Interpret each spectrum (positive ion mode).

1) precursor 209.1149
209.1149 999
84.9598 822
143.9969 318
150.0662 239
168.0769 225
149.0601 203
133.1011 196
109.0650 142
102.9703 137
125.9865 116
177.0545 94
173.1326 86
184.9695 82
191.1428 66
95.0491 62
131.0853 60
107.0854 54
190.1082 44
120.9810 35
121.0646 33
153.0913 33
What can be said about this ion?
Ion formula probably C10H18NaO3+. The call may need more than this one scan. RT 2.3 min.

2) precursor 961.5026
191.1793 999 C14H23+
437.3414 696 C30H45O2+
189.1638 601 C14H21+
419.3307 573 C30H43O+
95.0856 529 C7H11+
147.1169 517 C11H15+
229.1587 511 C16H21O+
135.1169 410 C10H15+
133.1015 402 C10H13+
145.1013 374 C11H13+
121.1009 357 C9H13+
247.1691 338 C16H23O2+
107.0855 331 C8H11+
203.1792 308 C15H23+
109.1014 280 C8H13+
201.1634 277 C15H21+
159.1170 277 C12H15+
119.0858 258 C9H11+
153.0180 242 C7H5O4+
161.1327 231 C12H17+
85.0286 231 C4H5O2+
215.1431 225 C15H19O+
Identity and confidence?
Ion formula probably C47H77O20+. (p = 0.83). RT 2.5 min.

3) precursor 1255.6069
141.0182 999 C6H5O4+
163.0601 998 C6H11O5+
437.3420 975 C30H45O2+
191.1794 780 C14H23+
97.0284 744 C5H5O2+
85.0286 662 C4H5O2+
189.1636 605 C14H21+
145.0496 573 C6H9O4+
419.3315 530 C30H43O+
127.0389 477 C6H7O3+
91.0390 476 C3H7O3+
229.1593 440 C16H21O+
95.0855 395 C7H11+
455.3524 360 C30H47O3+
247.1691 355 C16H23O2+
147.1172 342 C11H15+
115.0391 324 C5H7O3+
159.0288 299 C6H7O5+
135.1169 296 C10H15+
73.0287 274 C3H5O2+
438.3459 272
109.1009 267 C8H13+
Annotation?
Ion formula probably C62H95O26+. Likely class: Prenol lipids. (p = 0.75). RT 2.5 min.

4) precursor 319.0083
319.0088 999 C14H7O9+ precursor
301.0344 80
300.9979 62
303.0115 57
273.0027 42
263.0178 36 C12H7O7+ (C2O2 lost)
291.0146 14 C13H7O8+ (CO lost)
153.0178 12
Which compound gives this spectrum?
Ion formula probably C14H7O9+. (p = 0.68). RT 2.4 min.
Ranked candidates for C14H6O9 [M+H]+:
0.27 O=c1oc2c(O)c(O)c(O)c3c(=O)oc4cc(O)c(O)c1c4c23
0.13 O=c1c(O)c(O)c2c(O)oc3cc(O)c(=O)c4c(O)oc1c2c34
0.08 O=c1oc2c(O)c(O)c(O)c3c(=O)oc4c(O)c(O)cc1c4c23
0.52 something else

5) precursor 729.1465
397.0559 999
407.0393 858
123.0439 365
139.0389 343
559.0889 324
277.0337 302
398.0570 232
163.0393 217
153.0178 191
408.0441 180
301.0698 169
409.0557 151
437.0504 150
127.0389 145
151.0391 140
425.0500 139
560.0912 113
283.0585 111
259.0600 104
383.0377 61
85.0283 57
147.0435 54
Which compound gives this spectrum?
Ranked ion formulas (unconfirmed): C37H29O16+, score 0.35. Small ions: 85.0283 C4H5O2+. RT 2.4 min.

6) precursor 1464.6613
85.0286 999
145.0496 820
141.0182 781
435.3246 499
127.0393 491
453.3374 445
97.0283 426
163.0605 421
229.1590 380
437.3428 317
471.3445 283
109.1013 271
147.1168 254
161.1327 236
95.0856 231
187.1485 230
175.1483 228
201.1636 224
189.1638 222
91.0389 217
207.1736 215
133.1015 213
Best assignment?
Small ions: 161.1327 C12H17+, 147.1168 C11H15+, 133.1015 C10H13+, 127.0393 C6H7O3+, 109.1013 C8H13+, 95.0856 C7H11+, 91.0389 C3H7O3+, 85.0286 C4H5O2+. RT 2.3 min.

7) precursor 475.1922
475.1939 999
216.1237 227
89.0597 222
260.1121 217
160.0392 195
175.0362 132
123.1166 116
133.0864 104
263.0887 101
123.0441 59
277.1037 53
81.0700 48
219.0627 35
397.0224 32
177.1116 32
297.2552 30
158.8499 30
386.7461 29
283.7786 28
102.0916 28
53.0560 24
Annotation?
Small ions: 133.0864 C6H13O3+, 123.1166 C9H15+, 102.0916 C5H12NO+, 89.0597 C4H9O2+, 81.0700 C6H9+. Often a marker: 133.0864 (polyethylene glycol unit), 89.0597 (polyethylene glycol unit); isomers are possible. RT 2.3 min.

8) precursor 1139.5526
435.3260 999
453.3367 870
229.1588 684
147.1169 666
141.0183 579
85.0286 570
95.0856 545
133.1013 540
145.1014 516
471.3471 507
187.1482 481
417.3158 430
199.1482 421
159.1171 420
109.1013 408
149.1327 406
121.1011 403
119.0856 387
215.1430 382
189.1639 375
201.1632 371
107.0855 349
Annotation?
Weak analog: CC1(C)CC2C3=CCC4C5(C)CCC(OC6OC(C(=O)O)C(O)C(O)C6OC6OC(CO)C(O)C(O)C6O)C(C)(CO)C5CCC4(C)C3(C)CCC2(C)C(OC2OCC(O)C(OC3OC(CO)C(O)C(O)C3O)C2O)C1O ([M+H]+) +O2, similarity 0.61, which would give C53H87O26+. Small ions: 159.1171 C12H15+, 149.1327 C11H17+, 147.1169 C11H15+, 145.1014 C11H13+, 133.1013 C10H13+, 121.1011 C9H13+, 119.0856 C9H11+, 109.1013 C8H13+, 107.0855 C8H11+, 95.0856 C7H11+, 85.0286 C4H5O2+. RT 2.4 min.

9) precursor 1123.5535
191.1794 999 C14H23+
437.3424 784 C30H45O2+
85.0285 685 C4H5O2+
419.3301 591 C30H43O+
189.1636 419 C14H21+
229.1589 385 C16H21O+
147.1168 361 C11H15+
145.0494 356 C6H9O4+
133.1012 328 C10H13+
95.0856 321 C7H11+
135.1168 318 C10H15+
97.0284 314 C5H5O2+
187.1476 272 C14H19+
201.1632 270 C15H21+
159.1167 269 C12H15+
171.1170 262 C13H15+
145.1010 252 C11H13+
127.0390 250 C6H7O3+
438.3461 237
185.1327 236 C14H17+
247.1695 235 C16H23O2+
203.1796 226 C15H23+
What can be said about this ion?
Ion formula probably C53H87O25+. Likely class: Prenol lipids. (p = 0.82). RT 2.4 min.
Ranked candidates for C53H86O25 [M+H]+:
0.07 CC1(C)CC(O)C2(CO)C(O)CC3(C)C(=CCC4C5(C)CCC(OC6OC(C(=O)O)C(O)C(OC7OCC(O)C(O)C7OC7OC(CO)C(O)C(O)C7O)C6OC6OC(CO)C(O)C(O)C6O)C(C)(CO)C5CCC43C)C2C1
0.05 CC1OC(OC2C(OC3C(O)C(C(=O)O)OC(OC4CCC5(C)C(CCC6(C)C5CC=C5C7CC(C)(C)C(O)C(O)C7(CO)C(O)C(O)C56C)C4(C)C)C3OC3OC(CO)C(O)C(O)C3O)OCC(O)C2O)C(O)C(O)C1O
0.04 CC1(C)CCC2(C(=O)OC3OC(CO)C(O)C(O)C3O)CCC3(C)C(=CCC4C5(C)CC(O)C(OC6OC(COC7OC(CO)C(O)C(O)C7O)C(O)C(O)C6OC6OCC(O)C(O)C6O)C(C)(CO)C5C(O)CC43C)C2C1
0.03 CC1OC(OC2C(OC3C(O)C(C(=O)O)OC(OC4CCC5(C)C(CCC6(C)C7CC(O)C8(CO)C(CC(C)(C)C(O)C8O)C7=CCC65)C4(C)C)C3OC3OC(CO)C(O)C(O)C3O)OC(CO)C(O)C2O)C(O)C(O)C1O
0.81 something else

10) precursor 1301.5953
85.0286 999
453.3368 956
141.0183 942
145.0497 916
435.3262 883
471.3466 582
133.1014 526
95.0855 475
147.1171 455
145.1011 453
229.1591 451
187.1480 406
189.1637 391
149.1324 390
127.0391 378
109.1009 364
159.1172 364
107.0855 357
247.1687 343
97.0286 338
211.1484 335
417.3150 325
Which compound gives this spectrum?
Small ions: 159.1172 C12H15+, 149.1324 C11H17+, 147.1171 C11H15+, 145.1011 C11H13+, 133.1014 C10H13+, 109.1009 C8H13+, 107.0855 C8H11+, 97.0286 C5H5O2+, 95.0855 C7H11+, 85.0286 C4H5O2+. RT 2.5 min.

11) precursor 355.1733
355.1724 999 C16H28NaO7+ precursor
137.0597 145 C8H9O2+
265.0201 28
201.0533 26
184.8502 24
85.0287 22 C4H5O2+
153.0325 21
93.9912 21
298.0038 21
What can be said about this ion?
Ion formula probably C16H28NaO7+. Another ion of the same compound would help confirm this. (p = 0.70). RT 2.4 min.

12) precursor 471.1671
181.0858 999 C10H13O3+
137.0596 994 C8H9O2+
151.0754 506 C9H11O2+
177.0549 429 C10H9O3+
153.0185 374 C7H5O4+
123.0440 266 C7H7O2+
207.1008 223 C12H15O3+
154.0219 159
119.0493 146 C8H7O+
182.0894 142
167.0706 135 C9H11O3+
165.0550 131 C9H9O3+
189.0912 131 C12H13O2+
161.0604 106 C10H9O2+
147.0441 71 C9H7O2+
471.1629 68 C25H27O9+ precursor
139.0389 50 C7H7O3+
163.0754 43 C10H11O2+
319.1170 43 C17H19O6+ (C8H8O3 lost)
138.0627 43
183.0287 42 C8H7O5+
What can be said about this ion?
Ion formula probably C25H27O9+. (p = 0.71). RT 2.3 min.

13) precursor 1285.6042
85.0285 999 C4H5O2+
437.3397 941 C30H45O2+
145.0495 849 C6H9O4+
191.1792 715 C14H23+
141.0186 664 C6H5O4+
95.0855 632 C7H11+
419.3336 580
229.1588 561 C16H21O+
163.0604 532 C6H11O5+
127.0390 506 C6H7O3+
97.0285 485 C5H5O2+
189.1635 428 C14H21+
455.3520 415 C30H47O3+
147.1167 401 C11H15+
91.0389 395 C3H7O3+
109.1013 294 C8H13+
201.1642 284 C15H21+
135.1166 262 C10H15+
203.1794 162 C15H23+
107.0855 160 C8H11+
247.1699 160 C16H23O2+
171.1174 158 C13H15+
Identity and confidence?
Ion formula probably C59H97O30+. Likely class: Prenol lipids. (p = 0.81). RT 2.4 min.

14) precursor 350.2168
153.0184 999 C7H5O4+ (C9H27NO3 lost)
153.1275 508 C10H17O+ (C6H15NO6 lost)
244.9969 305
263.0070 200
135.1169 184 C10H15+
303.0132 168
151.0391 134 C8H7O3+ (C8H25NO4 lost)
226.9864 122
207.0654 110
69.0703 93 C5H9+
71.0496 91 C4H7O+
93.0701 89 C7H9+
107.0854 83 C8H11+
154.0214 73
154.1310 69
152.1153 68
127.0393 67 C6H7O3+
81.0701 66 C6H9+
85.0286 60 C4H5O2+
123.0441 59 C7H7O2+
208.9762 55
339.9982 45
Best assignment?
Ion C16H32NO7+, likely [M+NH4]+ of C16H28O7; structure open. (p = 0.71). RT 2.4 min.

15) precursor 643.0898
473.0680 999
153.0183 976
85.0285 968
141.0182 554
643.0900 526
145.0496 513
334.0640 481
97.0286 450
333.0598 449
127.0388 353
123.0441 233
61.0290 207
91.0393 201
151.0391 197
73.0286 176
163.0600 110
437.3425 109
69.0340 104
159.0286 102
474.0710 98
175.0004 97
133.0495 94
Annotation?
Ranked ion formulas (unconfirmed): C27H24NaO17+, score 0.34. Small ions: 97.0286 C5H5O2+, 91.0393 C3H7O3+, 85.0285 C4H5O2+, 73.0286 C3H5O2+, 69.0340 C4H5O+, 61.0290 C2H5O2+. RT 2.4 min.

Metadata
Sample origin: Mus musculus
MS platform: Q Exactive
Study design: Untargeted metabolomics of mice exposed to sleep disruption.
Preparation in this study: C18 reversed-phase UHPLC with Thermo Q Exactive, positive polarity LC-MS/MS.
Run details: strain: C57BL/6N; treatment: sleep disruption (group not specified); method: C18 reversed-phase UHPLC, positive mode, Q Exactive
Study: ONR MouseStudy
Keywords: Sleep disruption
MassIVE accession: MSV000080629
